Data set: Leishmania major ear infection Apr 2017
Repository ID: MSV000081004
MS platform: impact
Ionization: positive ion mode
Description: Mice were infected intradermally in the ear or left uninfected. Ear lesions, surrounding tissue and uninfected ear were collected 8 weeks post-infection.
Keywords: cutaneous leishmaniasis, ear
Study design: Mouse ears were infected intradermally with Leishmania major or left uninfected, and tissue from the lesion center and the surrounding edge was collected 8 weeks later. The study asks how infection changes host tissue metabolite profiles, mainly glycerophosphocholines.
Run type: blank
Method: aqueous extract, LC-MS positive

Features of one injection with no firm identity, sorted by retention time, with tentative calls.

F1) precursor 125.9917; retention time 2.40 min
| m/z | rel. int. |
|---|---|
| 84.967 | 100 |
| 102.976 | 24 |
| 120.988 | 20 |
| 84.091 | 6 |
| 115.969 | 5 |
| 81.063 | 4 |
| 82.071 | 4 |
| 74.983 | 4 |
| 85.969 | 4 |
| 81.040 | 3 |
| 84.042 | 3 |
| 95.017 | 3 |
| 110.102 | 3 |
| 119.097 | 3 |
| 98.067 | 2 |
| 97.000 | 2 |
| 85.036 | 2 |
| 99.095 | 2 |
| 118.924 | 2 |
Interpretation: Likely inorganic or metal-containing ion.

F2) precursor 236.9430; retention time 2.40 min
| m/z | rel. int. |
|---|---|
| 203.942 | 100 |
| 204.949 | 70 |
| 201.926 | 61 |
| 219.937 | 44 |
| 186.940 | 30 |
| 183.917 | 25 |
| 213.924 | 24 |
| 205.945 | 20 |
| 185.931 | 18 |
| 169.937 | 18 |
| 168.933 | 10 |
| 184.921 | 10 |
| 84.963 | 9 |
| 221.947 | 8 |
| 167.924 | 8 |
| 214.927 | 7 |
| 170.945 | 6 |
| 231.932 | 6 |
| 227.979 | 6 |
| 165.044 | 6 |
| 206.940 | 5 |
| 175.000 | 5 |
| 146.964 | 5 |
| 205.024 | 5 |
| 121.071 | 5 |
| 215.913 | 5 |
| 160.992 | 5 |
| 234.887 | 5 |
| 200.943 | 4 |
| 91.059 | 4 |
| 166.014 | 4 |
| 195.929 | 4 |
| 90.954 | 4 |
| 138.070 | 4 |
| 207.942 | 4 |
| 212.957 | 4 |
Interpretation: Likely inorganic or metal-containing ion.

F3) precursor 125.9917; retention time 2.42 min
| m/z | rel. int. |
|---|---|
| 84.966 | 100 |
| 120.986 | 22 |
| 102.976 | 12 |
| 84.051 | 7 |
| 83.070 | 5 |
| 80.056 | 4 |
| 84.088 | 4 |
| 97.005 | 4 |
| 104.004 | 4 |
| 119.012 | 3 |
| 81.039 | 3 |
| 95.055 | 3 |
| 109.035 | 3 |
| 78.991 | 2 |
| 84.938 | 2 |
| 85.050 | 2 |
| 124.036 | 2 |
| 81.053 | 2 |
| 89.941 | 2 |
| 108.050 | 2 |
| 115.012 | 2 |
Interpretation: Likely inorganic or metal-containing ion.

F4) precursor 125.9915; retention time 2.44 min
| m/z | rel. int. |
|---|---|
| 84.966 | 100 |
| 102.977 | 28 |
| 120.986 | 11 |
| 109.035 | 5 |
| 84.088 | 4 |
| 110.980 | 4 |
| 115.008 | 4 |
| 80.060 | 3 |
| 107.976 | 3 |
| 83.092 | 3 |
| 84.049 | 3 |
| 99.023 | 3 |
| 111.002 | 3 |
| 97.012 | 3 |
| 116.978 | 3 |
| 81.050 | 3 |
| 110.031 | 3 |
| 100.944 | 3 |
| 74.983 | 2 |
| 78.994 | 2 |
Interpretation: Likely inorganic or metal-containing ion.

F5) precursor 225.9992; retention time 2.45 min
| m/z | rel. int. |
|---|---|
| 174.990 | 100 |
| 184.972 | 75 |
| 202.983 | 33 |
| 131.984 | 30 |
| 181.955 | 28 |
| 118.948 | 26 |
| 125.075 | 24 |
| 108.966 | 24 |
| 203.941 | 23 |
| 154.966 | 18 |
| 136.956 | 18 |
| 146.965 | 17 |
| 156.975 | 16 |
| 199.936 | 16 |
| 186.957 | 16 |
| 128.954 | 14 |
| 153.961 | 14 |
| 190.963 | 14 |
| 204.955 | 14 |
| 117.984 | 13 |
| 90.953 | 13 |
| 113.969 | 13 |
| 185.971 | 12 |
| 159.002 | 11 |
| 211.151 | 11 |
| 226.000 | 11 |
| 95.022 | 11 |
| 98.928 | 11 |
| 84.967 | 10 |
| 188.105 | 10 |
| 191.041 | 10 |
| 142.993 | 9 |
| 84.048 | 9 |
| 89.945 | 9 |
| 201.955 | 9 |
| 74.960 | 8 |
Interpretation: Neutral losses: H2O + NH3 to 190.963. No confident formula. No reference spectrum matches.

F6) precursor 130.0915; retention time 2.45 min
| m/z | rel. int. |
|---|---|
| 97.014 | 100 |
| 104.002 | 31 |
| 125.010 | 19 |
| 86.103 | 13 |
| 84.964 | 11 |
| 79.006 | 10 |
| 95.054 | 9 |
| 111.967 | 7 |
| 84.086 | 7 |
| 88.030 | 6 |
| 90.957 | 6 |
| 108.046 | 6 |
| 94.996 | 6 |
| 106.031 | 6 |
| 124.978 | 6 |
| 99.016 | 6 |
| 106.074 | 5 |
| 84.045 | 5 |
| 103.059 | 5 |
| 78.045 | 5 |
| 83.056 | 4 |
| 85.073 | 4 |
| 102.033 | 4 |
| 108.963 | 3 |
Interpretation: No confident formula. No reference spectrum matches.

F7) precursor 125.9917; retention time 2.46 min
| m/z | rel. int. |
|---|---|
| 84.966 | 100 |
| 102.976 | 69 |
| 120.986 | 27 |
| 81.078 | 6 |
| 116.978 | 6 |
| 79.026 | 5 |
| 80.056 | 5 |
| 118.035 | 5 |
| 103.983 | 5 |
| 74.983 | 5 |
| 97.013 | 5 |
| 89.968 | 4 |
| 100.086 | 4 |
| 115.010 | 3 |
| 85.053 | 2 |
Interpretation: Likely inorganic or metal-containing ion.

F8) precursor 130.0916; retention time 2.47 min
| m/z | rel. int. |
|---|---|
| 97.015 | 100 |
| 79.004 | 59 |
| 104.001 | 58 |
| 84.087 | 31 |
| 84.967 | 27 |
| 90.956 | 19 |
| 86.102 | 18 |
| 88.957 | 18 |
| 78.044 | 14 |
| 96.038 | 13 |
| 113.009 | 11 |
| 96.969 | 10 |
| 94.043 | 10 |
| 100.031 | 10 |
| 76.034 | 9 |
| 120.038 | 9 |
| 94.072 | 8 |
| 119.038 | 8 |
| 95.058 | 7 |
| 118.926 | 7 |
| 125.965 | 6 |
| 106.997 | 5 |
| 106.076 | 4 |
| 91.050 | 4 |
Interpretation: Neutral losses: CO2 to 86.102, CH2O2 to 84.087. No confident formula. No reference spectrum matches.

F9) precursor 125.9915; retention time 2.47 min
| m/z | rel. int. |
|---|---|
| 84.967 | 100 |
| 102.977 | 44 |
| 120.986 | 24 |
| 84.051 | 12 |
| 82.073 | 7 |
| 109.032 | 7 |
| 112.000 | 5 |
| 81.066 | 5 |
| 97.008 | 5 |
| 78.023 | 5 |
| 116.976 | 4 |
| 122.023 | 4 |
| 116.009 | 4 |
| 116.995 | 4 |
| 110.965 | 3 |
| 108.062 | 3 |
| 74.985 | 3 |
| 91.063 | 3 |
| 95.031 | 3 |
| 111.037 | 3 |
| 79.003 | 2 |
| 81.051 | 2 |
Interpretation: Likely inorganic or metal-containing ion.

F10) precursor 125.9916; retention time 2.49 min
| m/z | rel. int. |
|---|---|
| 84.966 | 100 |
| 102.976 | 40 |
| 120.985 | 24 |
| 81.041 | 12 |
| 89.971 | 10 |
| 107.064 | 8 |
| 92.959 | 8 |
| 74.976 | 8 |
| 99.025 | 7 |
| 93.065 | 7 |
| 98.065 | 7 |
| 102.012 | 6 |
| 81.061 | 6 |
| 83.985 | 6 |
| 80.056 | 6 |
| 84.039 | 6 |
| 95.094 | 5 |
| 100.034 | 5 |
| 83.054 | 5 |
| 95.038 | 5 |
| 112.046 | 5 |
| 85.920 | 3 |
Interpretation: Likely inorganic or metal-containing ion. This scan alone may not settle the call.

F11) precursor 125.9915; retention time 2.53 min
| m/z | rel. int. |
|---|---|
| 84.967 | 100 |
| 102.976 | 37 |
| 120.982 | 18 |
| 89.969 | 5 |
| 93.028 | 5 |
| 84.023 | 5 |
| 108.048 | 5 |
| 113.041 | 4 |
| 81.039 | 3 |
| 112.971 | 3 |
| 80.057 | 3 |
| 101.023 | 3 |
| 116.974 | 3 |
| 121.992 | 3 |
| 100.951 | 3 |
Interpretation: Likely inorganic or metal-containing ion.

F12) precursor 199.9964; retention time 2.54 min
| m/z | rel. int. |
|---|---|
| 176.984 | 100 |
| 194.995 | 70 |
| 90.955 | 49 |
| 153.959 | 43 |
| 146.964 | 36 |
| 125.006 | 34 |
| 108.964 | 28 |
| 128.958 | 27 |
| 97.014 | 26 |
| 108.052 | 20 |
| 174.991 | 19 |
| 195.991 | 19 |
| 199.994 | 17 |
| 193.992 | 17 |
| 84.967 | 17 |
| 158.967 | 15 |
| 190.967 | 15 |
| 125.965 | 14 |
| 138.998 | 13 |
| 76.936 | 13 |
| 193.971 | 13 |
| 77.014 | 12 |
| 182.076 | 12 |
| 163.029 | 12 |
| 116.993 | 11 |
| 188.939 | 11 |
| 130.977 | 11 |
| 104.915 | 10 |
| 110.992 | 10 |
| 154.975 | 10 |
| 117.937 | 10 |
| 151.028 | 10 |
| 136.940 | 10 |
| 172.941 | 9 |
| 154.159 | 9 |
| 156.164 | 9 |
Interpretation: Likely inorganic or metal-containing ion. This scan alone may not settle the call.

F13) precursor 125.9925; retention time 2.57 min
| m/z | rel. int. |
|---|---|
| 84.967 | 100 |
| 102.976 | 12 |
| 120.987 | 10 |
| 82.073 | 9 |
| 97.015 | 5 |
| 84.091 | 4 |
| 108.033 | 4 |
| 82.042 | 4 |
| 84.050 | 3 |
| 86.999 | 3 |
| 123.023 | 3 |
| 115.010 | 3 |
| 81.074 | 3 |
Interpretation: Likely inorganic or metal-containing ion.

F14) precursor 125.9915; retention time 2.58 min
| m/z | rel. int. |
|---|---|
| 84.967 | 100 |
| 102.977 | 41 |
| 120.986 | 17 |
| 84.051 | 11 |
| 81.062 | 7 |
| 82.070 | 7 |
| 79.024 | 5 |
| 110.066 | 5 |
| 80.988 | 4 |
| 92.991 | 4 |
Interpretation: Likely inorganic or metal-containing ion.

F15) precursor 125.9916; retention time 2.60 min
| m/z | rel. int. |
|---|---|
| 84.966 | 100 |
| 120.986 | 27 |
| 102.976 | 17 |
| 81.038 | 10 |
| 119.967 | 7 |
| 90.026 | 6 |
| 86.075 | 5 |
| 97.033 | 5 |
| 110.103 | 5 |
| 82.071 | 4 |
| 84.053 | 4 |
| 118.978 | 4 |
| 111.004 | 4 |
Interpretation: Likely inorganic or metal-containing ion.

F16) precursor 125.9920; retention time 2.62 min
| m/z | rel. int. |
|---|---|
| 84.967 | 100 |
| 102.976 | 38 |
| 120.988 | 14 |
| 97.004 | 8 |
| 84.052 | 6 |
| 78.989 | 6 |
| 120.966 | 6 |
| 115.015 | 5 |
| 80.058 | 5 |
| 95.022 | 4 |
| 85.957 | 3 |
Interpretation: Likely inorganic or metal-containing ion.
